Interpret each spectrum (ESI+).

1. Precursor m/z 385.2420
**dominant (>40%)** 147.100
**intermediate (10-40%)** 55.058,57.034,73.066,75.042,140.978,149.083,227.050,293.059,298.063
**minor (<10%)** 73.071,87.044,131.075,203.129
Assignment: Low-mass fragments fit 87.044 C4H7O2+, 73.066 C4H9O+, 57.034 C3H5O+. Retention time: 438 s.

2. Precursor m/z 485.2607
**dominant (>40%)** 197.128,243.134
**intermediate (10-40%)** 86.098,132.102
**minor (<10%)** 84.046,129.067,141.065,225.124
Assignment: Best ion formula, uncertain: C22H37N4O8+. Estimated probability 0.90. Retention time: 435 s.
Fragment ions: 243.134 C11H19N2O4+ | 225.124 C11H17N2O3+ | 197.128 C10H17N2O2+ | 132.102 C6H14NO2+ | 129.067 C5H9N2O2+

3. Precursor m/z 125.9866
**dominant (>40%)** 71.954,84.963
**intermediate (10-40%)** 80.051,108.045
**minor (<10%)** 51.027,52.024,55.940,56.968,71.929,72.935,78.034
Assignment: Mass differences fit 3 H2O to 71.954. Retention time: 439 s.

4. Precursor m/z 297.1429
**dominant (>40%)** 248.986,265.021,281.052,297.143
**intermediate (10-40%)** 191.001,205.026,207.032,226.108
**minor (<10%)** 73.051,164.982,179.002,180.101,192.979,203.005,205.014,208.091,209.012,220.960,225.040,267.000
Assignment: Likely siloxane background ion. Estimated probability 0.95. Retention time: 439 s.

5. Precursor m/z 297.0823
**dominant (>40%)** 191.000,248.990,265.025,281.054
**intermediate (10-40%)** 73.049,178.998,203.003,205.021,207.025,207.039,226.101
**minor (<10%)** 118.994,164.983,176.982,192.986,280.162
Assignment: Likely siloxane background ion. Estimated probability 0.95. Retention time: 441 s.

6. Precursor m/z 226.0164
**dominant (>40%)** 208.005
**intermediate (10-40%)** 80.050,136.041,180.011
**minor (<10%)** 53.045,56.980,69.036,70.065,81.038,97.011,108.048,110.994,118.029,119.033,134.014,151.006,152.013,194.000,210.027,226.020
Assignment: C9H8NO4S+; most likely C9H7NO4S as [M+H]+. No structure assigned. Estimated probability 0.73. Retention time: 435 s.
Possible structures for C9H7NO4S [M+H]+ (probability): O=C(O)c1csc(-c2ccc(CO)o2)n1 (in silico) (0.10) | other (0.90)
Fragment ions: 208.005 C9H6NO3S+ (loss of H2O) | 180.011 C8H6NO2S+ (loss of CH2O2) | 118.029 C7H4NO+ (loss of C2H4O3S) | 80.050 C5H6N+ (loss of C4H2O4S)

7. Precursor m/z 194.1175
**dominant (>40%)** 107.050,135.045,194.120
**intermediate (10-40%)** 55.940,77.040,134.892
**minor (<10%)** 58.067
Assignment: Mass differences fit C3H9N to 135.045. Ranked ion formulas (unconfirmed): C11H16NO2+ (score 0.66, explains 70%). The first would be C11H15NO2 as [M+H]+. If C11H16NO2+: assigned ions: 135.045 C8H7O2+, 107.050 C7H7O+, 77.040 C6H5+. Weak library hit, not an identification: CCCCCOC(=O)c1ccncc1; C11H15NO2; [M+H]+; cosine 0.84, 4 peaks. Retention time: 439 s.

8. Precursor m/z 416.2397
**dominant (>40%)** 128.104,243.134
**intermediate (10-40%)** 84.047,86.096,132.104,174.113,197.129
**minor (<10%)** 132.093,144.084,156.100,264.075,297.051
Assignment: C19H34N3O7+; most likely C19H33N3O7 as [M+H]+. No structure assigned. Estimated probability 0.80. Retention time: 435 s.
Fragment ions: 243.134 C11H19N2O4+ (loss of C8H15NO3) | 197.129 C10H17N2O2+ | 174.113 C8H16NO3+ | 86.096 C5H12N+

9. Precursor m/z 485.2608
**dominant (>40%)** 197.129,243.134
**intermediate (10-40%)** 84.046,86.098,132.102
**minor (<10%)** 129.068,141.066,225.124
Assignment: Best ion formula, uncertain: C22H37N4O8+. Class: Carboxylic acids and derivatives. Estimated probability 0.90. Retention time: 430 s.
Fragment ions: 243.134 C11H19N2O4+ | 225.124 C11H17N2O3+ | 197.129 C10H17N2O2+ | 141.066 C6H9N2O2+ | 132.102 C6H14NO2+

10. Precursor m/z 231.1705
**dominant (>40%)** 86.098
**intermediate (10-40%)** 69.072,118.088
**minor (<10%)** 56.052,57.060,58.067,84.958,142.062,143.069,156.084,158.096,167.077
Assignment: Composition C11H23N2O3+; not identified further. A better scan would help confirm this. Some main peaks are unassigned, so the spectrum may be mixed. Retention time: 441 s.

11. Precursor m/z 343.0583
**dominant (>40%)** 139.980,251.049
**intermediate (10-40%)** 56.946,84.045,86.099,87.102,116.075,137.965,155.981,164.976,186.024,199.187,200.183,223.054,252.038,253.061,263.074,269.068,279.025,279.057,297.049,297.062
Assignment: Mass differences fit C8H13NO5 to 139.980. Low-mass fragments fit 84.045 C4H6NO+. Often a marker: 84.045 (glutamate or glutamine fragment); isomers are possible. Retention time: 428 s.

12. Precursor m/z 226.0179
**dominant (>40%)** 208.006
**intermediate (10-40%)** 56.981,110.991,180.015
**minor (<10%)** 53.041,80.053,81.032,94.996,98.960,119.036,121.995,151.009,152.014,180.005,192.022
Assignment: C9H8NO4S+; most likely C9H7NO4S as [M+H]+. No structure assigned. A better scan would help confirm this. Estimated probability 0.73. Retention time: 432 s.
Fragment ions: 208.006 C9H6NO3S+ (loss of H2O) | 110.991 C5H3OS+ (loss of C4H5NO3) | 94.996 C5H3S+ (loss of C4H5NO4)

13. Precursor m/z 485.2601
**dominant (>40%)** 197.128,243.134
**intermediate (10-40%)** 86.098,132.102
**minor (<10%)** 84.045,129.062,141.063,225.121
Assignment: Best ion formula, uncertain: C22H37N4O8+. Estimated probability 0.90. Retention time: 436 s.
Fragment ions: 243.134 C11H19N2O4+ | 225.121 C6H17N4O5+ | 197.128 C10H17N2O2+ | 132.102 C6H14NO2+ | 86.098 C5H12N+ | 84.045 C4H6NO+

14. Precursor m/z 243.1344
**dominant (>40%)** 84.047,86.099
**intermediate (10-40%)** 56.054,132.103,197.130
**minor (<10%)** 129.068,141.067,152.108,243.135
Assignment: Mass differences fit CH2O2 to 197.130. Low-mass fragments fit 132.103 C6H14NO2+. Retention time: 430 s.

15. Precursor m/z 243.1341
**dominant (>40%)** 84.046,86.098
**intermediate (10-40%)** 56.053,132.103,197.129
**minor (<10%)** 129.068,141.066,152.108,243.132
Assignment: Mass differences fit CH2O2 to 197.129. Low-mass fragments fit 141.066 C6H9N2O2+, 132.103 C6H14NO2+. Retention time: 435 s.

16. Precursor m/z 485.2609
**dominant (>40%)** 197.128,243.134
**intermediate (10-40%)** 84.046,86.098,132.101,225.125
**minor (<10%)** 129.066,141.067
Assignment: Best ion formula, uncertain: C22H37N4O8+. Estimated probability 0.90. Retention time: 429 s.
Fragment ions: 243.134 C11H19N2O4+ | 225.125 C11H17N2O3+ | 197.128 C10H17N2O2+ | 141.067 C6H9N2O2+ | 132.101 C6H14NO2+ | 86.098 C5H12N+

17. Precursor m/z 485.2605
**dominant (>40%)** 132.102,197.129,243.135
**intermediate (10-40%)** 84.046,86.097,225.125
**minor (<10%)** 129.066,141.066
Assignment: Best ion formula, uncertain: C22H37N4O8+. Estimated probability 0.90. Retention time: 432 s.
Fragment ions: 243.135 C11H19N2O4+ | 225.125 C11H17N2O3+ | 197.129 C10H17N2O2+ | 141.066 C6H9N2O2+ | 132.102 C6H14NO2+ | 129.066 C5H9N2O2+ | 86.097 C5H12N+ | 84.046 C4H6NO+

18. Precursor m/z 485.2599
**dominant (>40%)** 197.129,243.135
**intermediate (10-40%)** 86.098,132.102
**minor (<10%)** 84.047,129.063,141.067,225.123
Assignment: Best ion formula, uncertain: C22H37N4O8+. Estimated probability 0.90. Retention time: 428 s.
Fragment ions: 243.135 C11H19N2O4+ | 225.123 C11H17N2O3+ | 197.129 C10H17N2O2+ | 132.102 C6H14NO2+ | 86.098 C5H12N+

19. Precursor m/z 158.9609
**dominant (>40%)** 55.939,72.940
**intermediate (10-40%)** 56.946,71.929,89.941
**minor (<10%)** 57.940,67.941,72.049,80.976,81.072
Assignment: Likely inorganic or metal-containing ion. Estimated probability 0.80. Retention time: 440 s.

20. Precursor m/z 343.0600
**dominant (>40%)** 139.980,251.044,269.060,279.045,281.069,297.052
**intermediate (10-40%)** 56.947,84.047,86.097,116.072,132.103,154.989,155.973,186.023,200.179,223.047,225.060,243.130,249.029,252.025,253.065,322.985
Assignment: Mass differences fit CH2O2 + H2O to 279.045, C2H2O3 to 269.060, C8H13NO5 to 139.980. Low-mass fragments fit 132.103 C6H14NO2+, 86.097 C5H12N+. Often a marker: 86.097 (leucine or isoleucine immonium); isomers are possible. Retention time: 430 s.

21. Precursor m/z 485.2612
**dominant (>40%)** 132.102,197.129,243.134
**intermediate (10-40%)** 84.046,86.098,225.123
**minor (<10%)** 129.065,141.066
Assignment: Best ion formula, uncertain: C22H37N4O8+. Estimated probability 0.90. Retention time: 431 s.
Fragment ions: 243.134 C11H19N2O4+ | 225.123 C11H17N2O3+ | 197.129 C10H17N2O2+ | 141.066 C6H9N2O2+ | 132.102 C6H14NO2+ | 129.065 C5H9N2O2+

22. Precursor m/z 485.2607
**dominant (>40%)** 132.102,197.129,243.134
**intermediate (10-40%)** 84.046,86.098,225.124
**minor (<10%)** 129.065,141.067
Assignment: Best ion formula, uncertain: C22H37N4O8+. Estimated probability 0.90. Retention time: 433 s.
Fragment ions: 243.134 C11H19N2O4+ | 225.124 C11H17N2O3+ | 197.129 C10H17N2O2+ | 141.067 C6H9N2O2+ | 132.102 C6H14NO2+ | 129.065 C5H9N2O2+ | 86.098 C5H12N+

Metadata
Source given for the study: vinegar
Mass spectrometer: Agilent 5977B,  TripleTOF5600
Material: commercial vinegar
Study: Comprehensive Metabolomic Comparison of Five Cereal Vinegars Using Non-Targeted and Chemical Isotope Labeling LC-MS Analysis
Keywords: GC-MS, LC-MS
MassIVE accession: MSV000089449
